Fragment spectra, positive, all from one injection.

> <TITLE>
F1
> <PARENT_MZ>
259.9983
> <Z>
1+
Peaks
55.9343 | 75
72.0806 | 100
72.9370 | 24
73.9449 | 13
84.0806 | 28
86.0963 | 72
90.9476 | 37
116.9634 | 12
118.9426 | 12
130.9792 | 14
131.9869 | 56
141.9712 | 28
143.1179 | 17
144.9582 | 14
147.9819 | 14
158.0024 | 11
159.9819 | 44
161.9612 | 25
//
Reads as inorganic or metal-containing ion. Retention time: 74 s.

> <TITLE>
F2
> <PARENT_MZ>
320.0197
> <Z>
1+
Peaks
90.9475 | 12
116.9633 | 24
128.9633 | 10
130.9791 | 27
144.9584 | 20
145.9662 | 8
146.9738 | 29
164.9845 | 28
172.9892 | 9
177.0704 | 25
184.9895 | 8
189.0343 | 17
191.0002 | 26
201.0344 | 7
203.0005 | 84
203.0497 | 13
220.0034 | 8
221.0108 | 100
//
Candidate ion formulas, none certain: C9H12N3O6P2+ (68% of fragment height). Retention time: 71 s.

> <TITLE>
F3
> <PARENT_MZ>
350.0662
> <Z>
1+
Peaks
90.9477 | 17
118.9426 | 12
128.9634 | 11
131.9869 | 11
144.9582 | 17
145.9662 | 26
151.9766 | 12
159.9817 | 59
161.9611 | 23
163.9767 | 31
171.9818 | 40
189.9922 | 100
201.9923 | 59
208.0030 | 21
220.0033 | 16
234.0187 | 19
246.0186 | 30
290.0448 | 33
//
Reads as inorganic or metal-containing ion. Retention time: 75 s.

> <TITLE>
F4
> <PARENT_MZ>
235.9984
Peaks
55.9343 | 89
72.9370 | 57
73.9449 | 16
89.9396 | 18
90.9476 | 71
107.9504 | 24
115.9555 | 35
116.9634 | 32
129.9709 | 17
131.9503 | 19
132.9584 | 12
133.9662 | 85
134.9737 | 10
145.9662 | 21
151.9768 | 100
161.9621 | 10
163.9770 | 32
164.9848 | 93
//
Reads as inorganic or metal-containing ion. Retention time: 60 s.

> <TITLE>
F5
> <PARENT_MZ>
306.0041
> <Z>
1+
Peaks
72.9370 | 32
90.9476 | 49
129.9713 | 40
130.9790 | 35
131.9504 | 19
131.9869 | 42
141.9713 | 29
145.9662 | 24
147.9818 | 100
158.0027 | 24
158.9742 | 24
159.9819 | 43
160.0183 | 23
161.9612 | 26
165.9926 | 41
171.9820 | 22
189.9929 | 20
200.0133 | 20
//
Reads as inorganic or metal-containing ion. Retention time: 73 s.

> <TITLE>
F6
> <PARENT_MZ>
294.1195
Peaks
84.0443 | 20 = C4H6NO+
86.0964 | 13 = C5H12N+
90.9476 | 11
96.0444 | 11 = C5H6NO+
98.0599 | 9 = C5H8NO+
126.0549 | 31 = C6H8NO2+
129.9713 | 11
130.9790 | 57
133.9661 | 12
138.0551 | 100 = C7H8NO2+
144.0656 | 22 = C6H10NO3+
145.9664 | 17
147.9819 | 36
163.9770 | 10
165.9927 | 14
171.9820 | 10
189.9921 | 8
230.1396 | 9
//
Tentatively N-Acetylmuramic Acid, CC(=O)NC1C(O)OC(CO)C(O)C1OC(C)C(=O)O (C11H19NO8, [M+H]+). Likely class: Organooxygen compounds. Retention time: 72 s.
Structure candidates for C11H19NO8 [M+H]+, most likely first: N-Acetylmuramic Acid, CC(=O)NC1C(O)OC(CO)C(O)C1OC(C)C(=O)O (0.74) | 2-Acetamido-4-O-(1-carboxyethyl)-2-deoxyglucose, CC(=O)NC1C(O)OC(CO)C(OC(C)C(=O)O)C1O (0.03) | CC(=O)NC(C=O)C(OC(=O)C(C)O)C(O)C(O)CO (0.03) | CC(=O)NC1C(O)OC(CO)C(O)C1OCCC(=O)O (0.03) | other (0.17)

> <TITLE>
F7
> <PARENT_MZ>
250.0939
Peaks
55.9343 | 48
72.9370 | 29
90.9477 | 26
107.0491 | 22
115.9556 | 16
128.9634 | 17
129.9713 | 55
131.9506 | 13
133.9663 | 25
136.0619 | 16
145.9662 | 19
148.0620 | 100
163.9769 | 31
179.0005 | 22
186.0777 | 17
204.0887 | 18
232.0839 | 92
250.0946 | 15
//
Likely formula C10H11N5O3 ([M+H]+, ion C10H12N5O3+). Some main peaks are unassigned, so the spectrum may be mixed. Retention time: 66 s.

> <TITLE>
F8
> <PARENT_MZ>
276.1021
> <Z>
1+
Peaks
58.0650 | 8 = C3H8N+
72.0807 | 13 = C4H10N+
84.0443 | 40 = C4H6NO+
86.0964 | 10 = C5H12N+
90.9476 | 9
96.0444 | 20 = C5H6NO+
98.0600 | 16 = C5H8NO+
125.0711 | 9 = C6H9N2O+
126.0550 | 34 = C6H8NO2+
126.0744 | 12
138.0551 | 100 = C7H8NO2+
141.0120 | 13 = C5H5N2OS+
144.0656 | 19 = C6H10NO3+
145.9663 | 14
158.9739 | 9 = C5H3O4S+
173.1287 | 18 = C8H17N2O2+
200.0856 | 31 = C8H14N3OS+ (C2H4O3 lost)
205.0500 | 13
//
Tentative composition C10H18N3O4S+. Retention time: 68 s.

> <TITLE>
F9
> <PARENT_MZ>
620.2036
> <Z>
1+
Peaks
85.0282 | 22 = C4H5O2+
97.0282 | 89 = C5H5O2+
115.0388 | 42 = C5H7O3+
133.0495 | 38 = C5H9O4+
139.0396 | 6 = C7H7O3+
143.0338 | 17 = C6H7O4+
145.0496 | 17 = C6H9O4+
157.0493 | 9 = C7H9O4+
169.0495 | 10 = C8H9O4+
171.0289 | 100 = C7H7O5+
187.0601 | 12 = C8H11O5+
189.0394 | 51 = C7H9O6+
211.0607 | 14 = C10H11O5+
229.0714 | 15 = C10H13O6+
247.0818 | 31 = C10H15O7+
265.0924 | 43 = C10H17O8+
//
Likely formula C22H34O19 ([M+NH4]+, ion C22H38NO19+). Likely class: Organooxygen compounds. Retention time: 74 s.
Structure candidates for C22H34O19 [M+NH4]+, most likely first: Ribocitrin, O=C(O)CCC(CC(=O)O)(OC1OC(CO)C(OC2OC(CO)C(O)C2OC2OC(CO)C(O)C2O)C1O)C(=O)O (0.43) | O=C(O)CCC(CC(=O)O)(OC1OC(CO)C(OC2OC(CO)C(O)C2O)C1OC1OC(CO)C(O)C1O)C(=O)O (0.11) | other (0.46)

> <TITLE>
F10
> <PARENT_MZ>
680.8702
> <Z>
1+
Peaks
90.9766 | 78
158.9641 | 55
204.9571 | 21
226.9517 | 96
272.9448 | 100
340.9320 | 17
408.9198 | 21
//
Reads as inorganic or metal-containing ion. Retention time: 45 s.

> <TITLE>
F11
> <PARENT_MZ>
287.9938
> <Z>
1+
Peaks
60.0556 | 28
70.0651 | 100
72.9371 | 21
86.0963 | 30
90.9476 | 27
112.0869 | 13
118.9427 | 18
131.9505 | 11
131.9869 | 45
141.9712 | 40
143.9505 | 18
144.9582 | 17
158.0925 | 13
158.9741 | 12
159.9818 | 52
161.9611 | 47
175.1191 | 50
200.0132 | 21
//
Reads as inorganic or metal-containing ion. Retention time: 74 s.

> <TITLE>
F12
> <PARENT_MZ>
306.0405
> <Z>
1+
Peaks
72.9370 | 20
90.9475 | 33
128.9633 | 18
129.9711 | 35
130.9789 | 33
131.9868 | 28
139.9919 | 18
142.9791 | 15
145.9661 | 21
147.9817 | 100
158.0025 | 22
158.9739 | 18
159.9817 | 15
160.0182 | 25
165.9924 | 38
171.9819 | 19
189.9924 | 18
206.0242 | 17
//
Reads as inorganic or metal-containing ion. Retention time: 72 s.

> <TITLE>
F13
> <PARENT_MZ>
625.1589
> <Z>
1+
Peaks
287.0742 | 47 = C10H16NaO8+
305.0848 | 6 = C10H18NaO9+
419.1166 | 100 = C15H24NaO12+
437.1269 | 15 = C15H26NaO13+
625.1575 | 18 = C22H34NaO19+ (precursor)
//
Likely formula C22H34O19 ([M+Na]+, ion C22H34NaO19+). Likely class: Organooxygen compounds. Retention time: 74 s.
Structure candidates for C22H34O19 [M+Na]+, most likely first: Ribocitrin, O=C(O)CCC(CC(=O)O)(OC1OC(CO)C(OC2OC(CO)C(O)C2OC2OC(CO)C(O)C2O)C1O)C(=O)O (0.46) | O=C(O)CCC(CC(=O)O)(OC1OC(CO)C(OC2OC(CO)C(O)C2O)C1OC1OC(CO)C(O)C1O)C(=O)O (0.18) | other (0.36)

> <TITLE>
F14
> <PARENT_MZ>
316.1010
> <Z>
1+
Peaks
70.0649 | 7 = C4H8N+
84.0806 | 5 = C5H10N+
113.0205 | 11 = C3H6NaO3+
126.0545 | 4 = C6H8NO2+
138.0217 | 39
138.0549 | 6 = C7H8NO2+
148.0368 | 7 = C6H7NNaO2+
164.0379 | 6
208.0580 | 17 = C8H11NNaO4+
212.0580 | 6
226.0688 | 100 = C8H13NNaO5+ (C3H6O3 lost)
244.0794 | 65 = C8H15NNaO6+ (C3H4O2 lost)
316.1010 | 64 = C11H19NNaO8+ (precursor)
//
Tentatively N-Acetylmuramic Acid, CC(=O)NC1C(O)OC(CO)C(O)C1OC(C)C(=O)O (C11H19NO8, [M+Na]+). Retention time: 72 s.
Structure candidates for C11H19NO8 [M+Na]+, most likely first: N-Acetylmuramic Acid, CC(=O)NC1C(O)OC(CO)C(O)C1OC(C)C(=O)O (0.76) | CC(=O)C(=O)C(N)C(OC(=O)C(C)O)C(O)C(O)CO (0.03) | 2-Acetamido-4-O-(1-carboxyethyl)-2-deoxyglucose, CC(=O)NC1C(O)OC(CO)C(OC(C)C(=O)O)C1O (0.03) | other (0.18)

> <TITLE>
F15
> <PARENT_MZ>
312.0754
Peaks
69.0333 | 46 = C4H5O+
84.0807 | 100 = C5H10N+
94.0650 | 21 = C6H8N+
108.9954 | 32 = C2H5O3S+
115.0389 | 22 = C5H7O3+
120.0115 | 23 = C3H6NO2S+
126.0220 | 52 = C2H8NO3S+
138.0221 | 80 = C3H8NO3S+
144.1018 | 26 = C7H14NO2+
152.0378 | 63 = C4H10NO3S+
176.0377 | 23 = C6H10NO3S+
178.0536 | 21 = C6H12NO3S+
192.0330 | 53 = C6H10NO4S+
194.0484 | 44 = C6H12NO4S+
204.0331 | 23 = C7H10NO4S+
206.0490 | 52 = C7H12NO4S+
222.0441 | 24 = C7H12NO5S+ (C3H6O3 lost)
252.0549 | 21
//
Likely formula C10H17NO8S ([M+H]+, ion C10H18NO8S+). Retention time: 67 s.

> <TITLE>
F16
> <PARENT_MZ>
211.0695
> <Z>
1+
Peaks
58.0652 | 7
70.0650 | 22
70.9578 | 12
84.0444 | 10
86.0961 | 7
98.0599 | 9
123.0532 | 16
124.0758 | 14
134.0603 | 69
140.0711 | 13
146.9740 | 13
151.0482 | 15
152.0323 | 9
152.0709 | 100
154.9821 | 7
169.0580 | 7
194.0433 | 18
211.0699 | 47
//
Losses from the precursor: NH3 to 194.0433, C2H4O2 to 151.0482. By mass alone: 140.0711 C7H10NO2+, 124.0758 C7H10NO+, 98.0599 C5H8NO+, 86.0961 C5H12N+, 84.0444 C4H6NO+, 70.0650 C4H8N+, 58.0652 C3H8N+. Possible markers: 70.0650 (proline immonium). Retention time: 54 s.

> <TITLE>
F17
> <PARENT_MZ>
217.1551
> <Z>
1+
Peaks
60.0442 | 8 = C2H6NO+
60.0554 | 5
69.0696 | 4 = C5H9+
70.0649 | 52 = C4H8N+
71.0488 | 6 = C4H7O+
74.0598 | 7 = C3H8NO+
84.0442 | 4 = C4H6NO+
84.0805 | 52 = C5H10N+
86.0962 | 33 = C5H12N+
88.0754 | 5 = C4H10NO+
98.0962 | 100 = C6H12N+
114.0911 | 5 = C6H12NO+
115.0864 | 7 = C5H11N2O+
116.0704 | 18 = C5H10NO2+
128.1069 | 9 = C7H14NO+ (C3H7NO2 lost)
157.1335 | 58 = C8H17N2O+ (C2H4O2 lost)
158.0811 | 11 = C7H12NO3+ (C3H9N lost)
217.1550 | 10 = C10H21N2O3+ (precursor)
//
Likely formula C10H20N2O3 ([M+H]+, ion C10H21N2O3+). Retention time: 66 s.

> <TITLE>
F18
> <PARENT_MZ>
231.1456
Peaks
56.0493 | 17 = C3H6N+
57.0334 | 9 = C3H5O+
57.0527 | 10
70.0649 | 65 = C4H8N+
84.0806 | 31 = C5H10N+
86.0962 | 16 = C5H12N+
98.0962 | 100 = C6H12N+
108.0112 | 8
115.0864 | 16 = C5H11N2O+
116.0705 | 9 = C5H10NO2+
120.0113 | 9
126.0219 | 20
127.0248 | 10
128.1069 | 8 = C7H14NO+
138.0219 | 46
139.0248 | 42
157.1336 | 48 = C8H17N2O+ (CH2N2O2 lost)
158.0812 | 11 = C7H12NO3+ (C2H7N3 lost)
//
Tentative composition C9H19N4O3+. This spectrum alone may not be enough to confirm it. Retention time: 53 s.

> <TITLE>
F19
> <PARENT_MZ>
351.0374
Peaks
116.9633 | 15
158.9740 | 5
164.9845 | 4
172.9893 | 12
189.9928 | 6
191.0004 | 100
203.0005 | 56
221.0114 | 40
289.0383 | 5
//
Probably not a sample metabolite as such: iron adduct ion, FeC11H19O9+. Retention time: 75 s.

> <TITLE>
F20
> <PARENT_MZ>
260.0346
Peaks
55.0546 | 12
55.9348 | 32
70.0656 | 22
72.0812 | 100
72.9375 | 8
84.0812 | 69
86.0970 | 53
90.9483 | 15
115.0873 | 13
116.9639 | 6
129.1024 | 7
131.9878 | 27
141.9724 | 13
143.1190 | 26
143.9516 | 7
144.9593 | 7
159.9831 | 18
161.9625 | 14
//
By mass alone: 70.0656 C4H8N+, 55.0546 C4H7+. Possible markers: 70.0656 (proline immonium). Candidate ion formulas, none certain: C6H15NO6PS+ (73% of fragment height). Retention time: 75 s.

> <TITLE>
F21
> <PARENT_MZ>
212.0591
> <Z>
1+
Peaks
56.0493 | 71 = C3H6N+
68.0492 | 18 = C4H6N+
70.0649 | 6 = C4H8N+
82.0649 | 6 = C5H8N+
108.0112 | 13 = C2H6NO2S+
110.0711 | 38
120.0112 | 32 = C3H6NO2S+ (C3H8O3 lost)
138.0219 | 100 = C3H8NO3S+ (C3H6O2 lost)
138.0549 | 6
164.0377 | 25 = C5H10NO3S+ (CH4O2 lost)
//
Likely formula C6H13NO5S ([M+H]+, ion C6H14NO5S+). Retention time: 52 s.
Structure candidates for C6H15NO6S [M+H-H2O]+, most likely first: TES, O=S(=O)(O)CCNC(CO)(CO)CO (0.19) | other (0.81)

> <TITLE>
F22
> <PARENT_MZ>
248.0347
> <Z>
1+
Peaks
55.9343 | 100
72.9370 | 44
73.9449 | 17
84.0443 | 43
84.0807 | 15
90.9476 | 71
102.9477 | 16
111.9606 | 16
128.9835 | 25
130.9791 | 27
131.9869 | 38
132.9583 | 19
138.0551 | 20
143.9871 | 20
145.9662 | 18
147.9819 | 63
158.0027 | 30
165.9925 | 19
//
Reads as inorganic or metal-containing ion. Retention time: 73 s.

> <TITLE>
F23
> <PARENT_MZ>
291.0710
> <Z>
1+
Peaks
70.0651 | 100 = C4H8N+
116.0706 | 75 = C5H10NO2+
159.0280 | 12 = C5H4N4NaO+
//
Likely formula C10H12N4O5 ([M+Na]+, ion C10H12N4NaO5+). A better scan would help confirm this. Retention time: 70 s.
Structure candidates for C10H12N4O5 [M+Na]+, most likely first: O=c1[nH]c(=O)c2ncn(C3CC(O)C(CO)O3)c2[nH]1 (0.12) | xanthosine, O=c1nc(O)c2c(ncn2C2CC(O)C(CO)O2)[nH]1 (0.03) | other (0.85)

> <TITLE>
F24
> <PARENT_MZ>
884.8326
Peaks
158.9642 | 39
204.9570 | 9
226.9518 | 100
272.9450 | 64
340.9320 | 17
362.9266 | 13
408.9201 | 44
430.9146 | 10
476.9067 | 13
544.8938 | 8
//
Probably not a sample metabolite as such: salt cluster ion, C12H23O24S2PNa7K2+. Retention time: 45 s.

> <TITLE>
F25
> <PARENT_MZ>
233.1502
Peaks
56.0498 | 29 = C3H6N+
68.0498 | 11 = C4H6N+
70.0655 | 77 = C4H8N+
72.0811 | 13 = C4H10N+
82.0657 | 16 = C5H8N+
84.0449 | 37 = C4H6NO+
84.0813 | 100 = C5H10N+
86.0969 | 54 = C5H12N+
98.0607 | 16 = C5H8NO+
100.0764 | 12 = C5H10NO+
116.0714 | 18 = C5H10NO2+
128.0716 | 44 = C6H10NO2+
130.0508 | 12 = C5H8NO3+
138.0559 | 11 = C7H8NO2+ (C3H13NO2 lost)
140.0188 | 18
141.0223 | 14
144.0667 | 17
156.1032 | 52
//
Tentative composition C10H21N2O4+. Retention time: 53 s.

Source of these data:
Species: Streptomyces coelicolor
Acquired on: Orbitrap ID-X
Study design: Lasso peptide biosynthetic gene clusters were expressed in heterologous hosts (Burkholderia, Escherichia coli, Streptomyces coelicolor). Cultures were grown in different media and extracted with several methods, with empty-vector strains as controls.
Sample: method: Orbitrap ID-X LC-MS/MS; extract: butanol
Dataset: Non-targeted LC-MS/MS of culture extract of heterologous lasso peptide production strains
